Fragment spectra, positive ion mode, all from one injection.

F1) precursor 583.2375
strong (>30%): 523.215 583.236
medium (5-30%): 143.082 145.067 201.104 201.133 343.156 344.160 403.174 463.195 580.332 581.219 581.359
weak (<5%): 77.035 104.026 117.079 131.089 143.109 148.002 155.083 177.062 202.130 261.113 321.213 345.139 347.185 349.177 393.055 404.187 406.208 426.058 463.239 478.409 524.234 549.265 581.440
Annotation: Best ion formula, uncertain: C26H40NaO13+. This scan alone may not settle the call. Retention time: 4.4 min.

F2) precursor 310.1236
strong (>30%): 100.022 [C4H6NS+] 118.032 [C4H8NOS+ (C8H17O3P lost)] 166.957 [C3H4O4PS+ (C9H21N lost)]
medium (5-30%): 99.079 101.024 105.030 109.065 [C7H9O+] 115.971 116.019 119.086 [C9H11+ (C3H14NO4PS lost)] 121.101 [C9H13+ (C3H12NO4PS lost)] 127.073 127.085 139.052 [C4H12O3P+ (C8H13NOS lost)] 139.117 143.097 161.099 [C8H17OS+ (C4H8NO3P lost)] 165.101 167.961 173.116 181.123 193.116 197.013 197.993 215.020 223.017 232.087 249.190 254.059 [C8H17NO4PS+ (C4H8 lost)] 265.129 273.184 275.199 291.201 293.151 293.218 310.128
Annotation: Ion C12H25NO4PS+, likely [M+H]+ of C12H24NO4PS; structure open. This scan alone may not settle the call. Retention time: 4.4 min.

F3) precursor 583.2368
strong (>30%): 583.237 [C26H40NaO13+ (precursor)]
medium (5-30%): 159.122 201.129 267.155 [C13H24NaO4+] 403.172 [C20H28NaO7+ (C6H12O6 lost)] 463.192 [C22H32NaO9+ (C4H8O4 lost)] 464.200 [C22H33NaO9+•] 523.212 [C24H36NaO11+ (C2H4O2 lost)] 524.219
weak (<5%): 128.060 129.069 [C10H9+] 131.067 159.085 162.110 168.095 202.133 223.032 259.096 [C15H15O4+] 268.159 272.102 [C14H17NaO4+•] 282.035 307.138 [C13H23O8+] 343.162 353.165 363.697 378.686 379.141 404.177 405.184 463.140 [C17H28NaO13+ (C9H12 lost)] 478.283 525.224 526.192 541.667 580.307 581.351
Annotation: Ion formula C26H40NaO13+; adduct and structure open. This scan alone may not settle the call. Retention time: 4.4 min.

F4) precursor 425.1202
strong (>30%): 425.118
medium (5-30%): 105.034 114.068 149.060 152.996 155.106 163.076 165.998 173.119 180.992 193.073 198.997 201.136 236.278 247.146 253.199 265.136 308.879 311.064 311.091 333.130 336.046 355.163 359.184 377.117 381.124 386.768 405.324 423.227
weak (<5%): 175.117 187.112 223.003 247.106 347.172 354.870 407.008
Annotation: Best ion formula, uncertain: C21H22NaO8+. This scan alone may not settle the call. Retention time: 4.4 min.

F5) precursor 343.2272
strong (>30%): 163.075 [C10H11O2+ (C12H20O lost)]
medium (5-30%): 105.032 [C7H5O+] 106.037 164.080
weak (<5%): 81.070 85.065 99.083 117.071 135.114 149.059 155.101 155.146 163.912 164.035 171.077 198.092 210.125 212.096 212.150 213.128 226.214 247.169 283.031 287.091 306.243 307.240 308.210 334.175 343.226 [C22H31O3+ (precursor)]
Annotation: Best ion formula, uncertain: C22H31O3+. Retention time: 4.4 min.

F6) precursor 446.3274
strong (>30%): 149.023 [C8H5O3+] 149.059 [C9H9O2+] 446.326 [C27H44NO4+ (precursor)]
medium (5-30%): 89.061 150.064 156.101 [C8H14NO2+] 176.110 193.085 [C11H13O3+] 410.307 [C27H40NO2+ (2 H2O lost)] 428.319 429.318 444.309
weak (<5%): 106.036 150.024 161.132 [C12H17+] 165.089 167.035 177.110 180.098 193.049 [C10H9O4+] 211.096 212.103 237.055 237.079 245.137 255.209 259.157 267.067 273.234 328.148 341.106 359.114 365.031 410.229 411.314 412.319
Annotation: Best ion formula, uncertain: C27H44NO4+. Retention time: 4.4 min.

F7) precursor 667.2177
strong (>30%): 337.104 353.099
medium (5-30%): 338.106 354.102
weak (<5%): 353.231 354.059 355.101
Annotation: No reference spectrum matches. No formula scored well. Retention time: 4.5 min.

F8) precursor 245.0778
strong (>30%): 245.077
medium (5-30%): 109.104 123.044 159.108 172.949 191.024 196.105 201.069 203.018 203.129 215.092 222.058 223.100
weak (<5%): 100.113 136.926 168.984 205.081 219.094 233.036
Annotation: Best ion formula, uncertain: C12H14NaO4+. This scan alone may not settle the call. Retention time: 4.5 min.

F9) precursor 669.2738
strong (>30%): 337.105 353.098 669.275 [C30H46NaO15+ (precursor)]
medium (5-30%): 169.102 [C13H13+] 189.129 227.145 338.109 354.103 489.205 549.230 609.253 610.248
weak (<5%): 118.080 143.090 154.077 163.112 [C11H15O+] 183.116 196.098 197.144 215.804 258.096 261.087 274.122 299.142 333.309 336.133 336.184 337.201 339.148 352.156 353.049 369.199 429.186 490.203 550.242 656.470
Annotation: Best ion formula, uncertain: C30H46NaO15+. This scan alone may not settle the call. Retention time: 4.6 min.

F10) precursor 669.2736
strong (>30%): 337.104 353.101 [C20H17O6+] 669.275 [C30H46NaO15+ (precursor)]
medium (5-30%): 169.102 [C13H13+] 227.143 [C16H19O+] 338.106 354.105 549.229 [C26H38NaO11+ (C4H8O4 lost)] 609.253
weak (<5%): 87.044 143.087 146.105 147.098 154.074 155.083 205.088 209.133 [C16H17+] 287.166 289.209 307.188 [C16H28NaO4+] 309.135 337.206 339.109 352.192 355.098 365.138 [C22H21O5+] 421.188 428.418 429.186 [C22H30NaO7+] 489.213 490.212 550.251 551.237 610.251 661.147 666.328
Annotation: Best ion formula, uncertain: C30H46NaO15+. Retention time: 4.6 min.

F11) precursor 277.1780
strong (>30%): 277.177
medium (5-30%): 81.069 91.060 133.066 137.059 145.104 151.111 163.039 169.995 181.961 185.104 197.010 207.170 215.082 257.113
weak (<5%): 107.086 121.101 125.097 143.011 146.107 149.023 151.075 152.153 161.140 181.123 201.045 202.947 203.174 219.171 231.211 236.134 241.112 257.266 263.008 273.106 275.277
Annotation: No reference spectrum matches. No formula scored well. Small ions: 161.140 C6H17N4O+, 125.097 C8H13O+, 121.101 C9H13+, 107.086 C8H11+, 81.069 C6H9+. Retention time: 4.6 min.

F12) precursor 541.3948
strong (>30%): 117.090 [C6H13O2+] 175.132 [C9H19O3+] 233.175 [C12H25O4+]
medium (5-30%): 81.068 101.020 115.075 [C6H11O2+] 133.057 153.090 [C9H13O2+] 173.116 [C9H17O3+] 223.131 227.064 243.077 243.174 [C17H23O+] 249.037 251.219 261.108 262.112 299.116 325.180 333.163 333.206 377.176 389.100 401.213 429.305 464.136 469.038 477.197 480.232 483.209 485.275 537.082 539.109 539.211 539.265 539.370
Annotation: Likely PPG (9), CC(O)COC(C)COC(C)COC(C)COC(C)COC(C)COC(C)COC(C)COC(C)CO (C27H56O10, [M+H]+). Likely class: Organooxygen compounds. Retention time: 4.6 min.
Structure candidates for C27H56O10 [M+H]+, most likely first: PPG (9), CC(O)COC(C)COC(C)COC(C)COC(C)COC(C)COC(C)COC(C)COC(C)CO: 0.83 | something else: 0.17

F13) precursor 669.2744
strong (>30%): 669.274 [C30H46NaO15+ (precursor)]
medium (5-30%): 169.100 227.140 [C14H20NaO+] 337.104 338.112 353.098 369.168 [C20H26NaO5+] 489.203 549.233 [C28H37O11+ (C2H9NaO4 lost)] 609.251 [C28H42NaO13+ (C2H4O2 lost)] 610.249
weak (<5%): 109.067 143.086 [C11H11+] 161.094 [C9H14NaO+] 170.106 181.100 183.115 185.133 [C14H17+] 209.130 228.149 [C14H21NaO+•] 247.141 280.010 288.167 320.091 337.052 [C13H14NaO9+] 354.104 [C27H14O+•] 359.224 382.085 [C15H19NaO10+•] 429.187 [C22H30NaO7+] 454.079 455.252 490.223 556.436 586.287 611.265 [C28H44NaO13+ (C2H2O2 lost)] 631.403
Annotation: Best ion formula, uncertain: C30H46NaO15+. This scan alone may not settle the call. Retention time: 4.6 min.

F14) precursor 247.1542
strong (>30%): 89.023 [C3H5O3+ (C9H18O2 lost)] 145.085 [C7H13O3+ (C5H10O2 lost)]
medium (5-30%): 117.019 [C4H5O4+ (C8H18O lost)] 135.027 173.081 [C8H13O4+ (C4H10O lost)] 191.091 [C8H15O5+ (C4H8 lost)]
weak (<5%): 99.007 [C4H3O3+ (C8H20O2 lost)] 103.039 105.034 [C7H5O+ (C5H18O4 lost)] 107.036 127.078 145.058 146.086 152.008 155.070 174.082 179.003 185.131 197.015 211.148 215.021 219.062 239.070 243.082
Annotation: Likely dibutyl (s)-malate, CCCCOC(=O)CC(O)C(=O)OCCCC (C12H22O5, [M+H]+). Retention time: 4.7 min.
Structure candidates for C12H22O5 [M+H]+, most likely first: dibutyl (s)-malate, CCCCOC(=O)CC(O)C(=O)OCCCC: 0.73 | something else: 0.27

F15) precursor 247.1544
strong (>30%): 89.023 [C3H5O3+ (C9H18O2 lost)]
medium (5-30%): 107.032 117.022 135.032 145.085 173.079
weak (<5%): 110.973 155.071 161.135 172.976 174.085 191.090 201.048 216.022 220.070 237.061
Annotation: Ion C12H23O5+, likely [M+H]+ of C12H22O5; structure open. This scan alone may not settle the call. Retention time: 4.7 min.
Structure candidates for C12H22O5 [M+H]+, most likely first: butyl 2-(2-butoxy-2-oxoethoxy)acetate, CCCCOC(=O)COCC(=O)OCCCC: 0.14 | dibutyl (s)-malate, CCCCOC(=O)CC(O)C(=O)OCCCC: 0.09 | something else: 0.77

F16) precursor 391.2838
strong (>30%): 327.270 355.263 [C24H35O2+ (2 H2O lost)] 373.272 [C24H37O3+ (H2O lost)]
medium (5-30%): 95.083 121.103 133.100 145.100 147.115 157.101 [C12H13+] 159.120 161.132 [C12H17+] 169.101 [C13H13+] 173.133 [C13H17+] 193.122 [C12H17O2+ (C12H22O2 lost)] 201.162 207.138 [C13H19O2+ (C11H20O2 lost)] 227.173 247.168 [C16H23O2+ (C8H16O2 lost)] 259.168 309.256 [C23H33+ (CH6O4 lost)] 319.222 328.270 337.251 [C24H33O+ (3 H2O lost)] 356.268 374.283 [C24H38O3+•] 389.265 391.284 [C24H39O4+ (precursor)]
weak (<5%): 97.030 131.085 [C10H11+] 197.134 201.132 215.183 241.155 288.204 320.238 357.261
Annotation: [M+H]+ of C24H38O4; a weak lead is 12-Ketolithocholic acid, CC(CCC(=O)O)C1CCC2C3CCC4CC(O)CCC4(C)C3CC(=O)C12C or something close to it. Likely class: Steroids and steroid derivatives. Retention time: 4.7 min.
Structure candidates for C24H38O4 [M+H]+, most likely first: 12-Ketolithocholic acid, CC(CCC(=O)O)C1CCC2C3CCC4CC(O)CCC4(C)C3CC(=O)C12C: 0.16 | 3beta-Hydroxy-11-oxo-5beta-cholan-24-oic Acid, CC(CCC(=O)O)C1CCC2C3CCC4CC(O)CCC4(C)C3C(=O)CC12C: 0.05 | 3a,7k-chenodeoxy-cholic-acid, CC(CCC(=O)O)C1CCC2C3C(=O)CC4CC(O)CCC4(C)C3CCC12C: 0.04 | something else: 0.75

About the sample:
Organism: Homo sapiens
Acquired on: maXis
Sample: material: feces
Title: Danone fermentation study
Tags: fecal, fermentation, fermented foods
Repository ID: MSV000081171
